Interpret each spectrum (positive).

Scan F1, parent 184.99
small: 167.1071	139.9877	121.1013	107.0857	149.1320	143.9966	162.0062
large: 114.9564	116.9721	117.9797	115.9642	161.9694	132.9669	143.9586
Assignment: Reads as inorganic or metal-containing ion. Retention 394 s.

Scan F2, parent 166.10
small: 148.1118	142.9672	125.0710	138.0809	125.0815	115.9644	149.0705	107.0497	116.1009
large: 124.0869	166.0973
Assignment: Formula: undetermined. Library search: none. Retention 395 s.

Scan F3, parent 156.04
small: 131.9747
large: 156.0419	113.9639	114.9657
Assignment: Reads as inorganic or metal-containing ion. Retention 395 s.

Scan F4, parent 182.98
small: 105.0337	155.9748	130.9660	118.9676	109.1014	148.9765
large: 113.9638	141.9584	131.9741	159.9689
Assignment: Reads as inorganic or metal-containing ion. Retention 395 s.

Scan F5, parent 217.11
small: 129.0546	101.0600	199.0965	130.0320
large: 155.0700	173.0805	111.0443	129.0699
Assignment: Formula: undetermined. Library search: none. Retention 396 s.

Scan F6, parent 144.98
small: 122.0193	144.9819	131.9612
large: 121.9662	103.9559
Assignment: Reads as inorganic or metal-containing ion. This scan alone may not settle the call. Retention 397 s.

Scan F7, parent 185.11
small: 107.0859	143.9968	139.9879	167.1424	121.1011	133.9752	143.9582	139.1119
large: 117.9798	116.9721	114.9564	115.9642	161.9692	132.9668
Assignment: Reads as inorganic or metal-containing ion. Retention 399 s.

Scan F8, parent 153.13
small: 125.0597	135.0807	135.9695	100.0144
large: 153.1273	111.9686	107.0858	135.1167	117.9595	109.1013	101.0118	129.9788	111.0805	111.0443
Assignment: Formula: undetermined. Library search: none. Retention 399 s.

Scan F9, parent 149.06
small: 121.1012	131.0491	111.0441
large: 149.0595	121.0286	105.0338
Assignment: Formula: undetermined. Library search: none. Retention 400 s.

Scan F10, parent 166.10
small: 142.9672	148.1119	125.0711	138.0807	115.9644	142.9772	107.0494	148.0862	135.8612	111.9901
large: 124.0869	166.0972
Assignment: Formula: undetermined. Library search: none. Retention 401 s.

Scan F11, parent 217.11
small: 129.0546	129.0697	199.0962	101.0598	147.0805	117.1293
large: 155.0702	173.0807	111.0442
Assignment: Formula: undetermined. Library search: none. Retention 404 s.

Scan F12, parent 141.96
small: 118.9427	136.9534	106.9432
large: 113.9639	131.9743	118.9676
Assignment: Reads as inorganic or metal-containing ion. Retention 405 s.

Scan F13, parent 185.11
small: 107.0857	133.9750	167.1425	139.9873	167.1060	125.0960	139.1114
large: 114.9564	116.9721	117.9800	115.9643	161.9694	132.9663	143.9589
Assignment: Reads as inorganic or metal-containing ion. Retention 405 s.

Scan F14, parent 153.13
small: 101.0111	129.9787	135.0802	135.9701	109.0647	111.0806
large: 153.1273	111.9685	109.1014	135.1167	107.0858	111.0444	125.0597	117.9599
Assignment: Formula: undetermined. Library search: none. Retention 405 s.

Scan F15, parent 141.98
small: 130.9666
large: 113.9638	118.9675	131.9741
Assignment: Reads as inorganic or metal-containing ion. Retention 406 s.

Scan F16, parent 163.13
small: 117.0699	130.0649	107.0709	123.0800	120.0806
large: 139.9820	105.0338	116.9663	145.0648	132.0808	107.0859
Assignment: Formula: undetermined. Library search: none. Retention 407 s.

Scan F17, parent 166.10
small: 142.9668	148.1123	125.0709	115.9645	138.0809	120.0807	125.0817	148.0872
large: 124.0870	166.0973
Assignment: Formula: undetermined. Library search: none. Retention 407 s.

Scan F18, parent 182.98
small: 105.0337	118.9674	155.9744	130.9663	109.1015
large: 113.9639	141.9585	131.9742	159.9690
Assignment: Reads as inorganic or metal-containing ion. Retention 408 s.

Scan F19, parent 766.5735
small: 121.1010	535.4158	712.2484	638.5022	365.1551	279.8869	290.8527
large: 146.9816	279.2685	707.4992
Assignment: Low-mass fragments fit 121.1010 C9H13+. Formula: undetermined. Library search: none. Retention 409 s.

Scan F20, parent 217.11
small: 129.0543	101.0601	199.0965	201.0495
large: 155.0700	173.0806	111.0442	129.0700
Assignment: Formula: undetermined. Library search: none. Retention 410 s.

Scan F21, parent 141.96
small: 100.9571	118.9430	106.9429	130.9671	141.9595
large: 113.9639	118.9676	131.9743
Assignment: Reads as inorganic or metal-containing ion. Retention 411 s.

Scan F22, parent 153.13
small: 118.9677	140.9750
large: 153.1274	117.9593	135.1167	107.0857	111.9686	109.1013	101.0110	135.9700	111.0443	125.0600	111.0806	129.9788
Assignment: Formula: undetermined. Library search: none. Retention 412 s.

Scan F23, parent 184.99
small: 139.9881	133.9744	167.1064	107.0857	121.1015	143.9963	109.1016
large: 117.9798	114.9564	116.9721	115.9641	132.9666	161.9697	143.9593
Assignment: Reads as inorganic or metal-containing ion. Retention 413 s.

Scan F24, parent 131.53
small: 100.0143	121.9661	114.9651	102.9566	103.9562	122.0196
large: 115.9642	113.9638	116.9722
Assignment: Reads as inorganic or metal-containing ion. Retention 413 s.

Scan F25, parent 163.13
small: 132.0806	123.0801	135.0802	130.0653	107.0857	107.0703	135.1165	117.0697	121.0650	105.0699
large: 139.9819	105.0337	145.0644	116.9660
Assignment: Formula: undetermined. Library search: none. Retention 414 s.

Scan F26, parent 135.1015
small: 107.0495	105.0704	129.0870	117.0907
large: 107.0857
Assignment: Formula: undetermined. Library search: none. Retention 416 s.

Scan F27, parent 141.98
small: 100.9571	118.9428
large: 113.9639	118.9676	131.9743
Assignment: Reads as inorganic or metal-containing ion. Retention 417 s.

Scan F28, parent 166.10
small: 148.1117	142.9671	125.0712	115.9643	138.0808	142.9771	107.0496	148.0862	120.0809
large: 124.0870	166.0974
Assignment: Formula: undetermined. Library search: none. Retention 417 s.

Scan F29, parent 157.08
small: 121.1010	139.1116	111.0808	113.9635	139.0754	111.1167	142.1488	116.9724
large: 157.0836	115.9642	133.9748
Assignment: Formula: undetermined. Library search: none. Retention 417 s.

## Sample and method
MS platform: qExactive
Study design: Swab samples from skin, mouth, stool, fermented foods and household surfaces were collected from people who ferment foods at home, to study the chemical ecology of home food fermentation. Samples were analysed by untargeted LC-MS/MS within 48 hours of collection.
Run type: blank
Method: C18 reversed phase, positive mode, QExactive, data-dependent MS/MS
Project: Fermentation Festival Samples GNPS
MassIVE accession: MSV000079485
